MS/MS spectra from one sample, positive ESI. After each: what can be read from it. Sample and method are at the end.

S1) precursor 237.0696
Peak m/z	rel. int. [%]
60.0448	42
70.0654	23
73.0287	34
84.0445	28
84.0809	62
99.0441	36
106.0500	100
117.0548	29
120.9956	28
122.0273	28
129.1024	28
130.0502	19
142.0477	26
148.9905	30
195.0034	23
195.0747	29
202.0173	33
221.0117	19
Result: Low-mass fragments fit 106.0500 C3H8NO3+, 84.0809 C5H10N+, 60.0448 C2H6NO+. Eluted at 0.2 min.

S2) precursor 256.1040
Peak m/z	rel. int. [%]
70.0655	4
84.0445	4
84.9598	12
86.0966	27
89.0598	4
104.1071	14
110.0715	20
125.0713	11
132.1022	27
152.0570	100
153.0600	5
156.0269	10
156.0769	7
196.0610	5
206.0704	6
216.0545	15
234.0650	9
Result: [M+H]+ of C9H13N5O4, probably ganciclovir, Nc1nc2c(ncn2COC(CO)CO)c(=O)[nH]1. Eluted at 0.3 min.
Chance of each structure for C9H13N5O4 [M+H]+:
  ganciclovir, Nc1nc2c(ncn2COC(CO)CO)c(=O)[nH]1 (73%)
  2-amino-9-(2,3-dihydroxypropoxymethyl)-1H-purin-6-one, Nc1nc2c(ncn2COCC(O)CO)c(=O)[nH]1 (3%)
  CC(O)(CO)OCn1cnc2c(=O)[nH]c(N)nc21 (3%)
  not listed (21%)

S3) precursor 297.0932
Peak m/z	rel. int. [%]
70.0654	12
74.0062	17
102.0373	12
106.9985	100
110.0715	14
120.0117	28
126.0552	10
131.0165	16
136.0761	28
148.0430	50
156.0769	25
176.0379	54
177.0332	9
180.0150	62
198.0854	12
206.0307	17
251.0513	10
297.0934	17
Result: Neutral losses: C3H9NO2 to 206.0307. Main product ions: 180.0150 C5H10NO2S2+, 106.9985 C3H7S2+. Tentatively Penicillamine disulfide, CC(C)(SSC(C)(C)C(N)C(=O)O)C(N)C(=O)O (C10H20N2O4S2, [M+H]+). Likely class: Carboxylic acids and derivatives. Eluted at 0.4 min.
Chance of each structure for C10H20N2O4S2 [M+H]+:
  Penicillamine disulfide, CC(C)(SSC(C)(C)C(N)C(=O)O)C(N)C(=O)O (58%)
  not listed (42%)

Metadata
Organism or sample type: Homo sapiens
MS platform: Q Exactive
Preparation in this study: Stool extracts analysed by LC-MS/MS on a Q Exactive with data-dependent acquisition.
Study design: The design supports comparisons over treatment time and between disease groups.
Material: feces
Clinical group: ulcerative colitis
Time: week 3
Title: Untargeted Metabolomics Samples UCSD
